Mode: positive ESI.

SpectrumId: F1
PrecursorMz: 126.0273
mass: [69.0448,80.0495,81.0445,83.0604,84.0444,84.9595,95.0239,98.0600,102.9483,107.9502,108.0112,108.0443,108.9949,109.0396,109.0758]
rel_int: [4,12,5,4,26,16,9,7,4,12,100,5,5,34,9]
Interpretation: The ion is C2H5N3NaO2+. This ion alone may not settle the call. RT 126 s.

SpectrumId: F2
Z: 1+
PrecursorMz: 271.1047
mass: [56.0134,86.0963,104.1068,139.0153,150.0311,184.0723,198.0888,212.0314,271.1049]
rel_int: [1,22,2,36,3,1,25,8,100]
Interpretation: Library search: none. Tentative formulas, best first: C8H20N2O6P+, score 0.25; C13H16N2NaO3+, score 0.09. Mass differences fit C3H9N to 212.0314. Small ions: 104.1068 C5H14NO+, 86.0963 C5H12N+. RT 124 s.

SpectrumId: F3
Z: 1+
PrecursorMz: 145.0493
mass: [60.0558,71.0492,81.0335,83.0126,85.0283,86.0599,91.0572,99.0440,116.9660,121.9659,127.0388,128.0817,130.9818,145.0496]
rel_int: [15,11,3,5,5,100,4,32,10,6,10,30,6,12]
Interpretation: The ion is C6H9O4+. Some main peaks are unassigned, so the spectrum may be mixed. RT 124 s.

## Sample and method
Sample origin: Homo sapiens
Preparation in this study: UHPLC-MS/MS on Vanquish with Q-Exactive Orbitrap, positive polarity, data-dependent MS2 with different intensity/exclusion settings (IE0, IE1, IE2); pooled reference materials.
Material: cord serum
Method: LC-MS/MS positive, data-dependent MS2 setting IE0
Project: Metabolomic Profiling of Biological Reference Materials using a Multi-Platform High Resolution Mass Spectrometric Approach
Tags: Metabolomics, Biofluid
MassIVE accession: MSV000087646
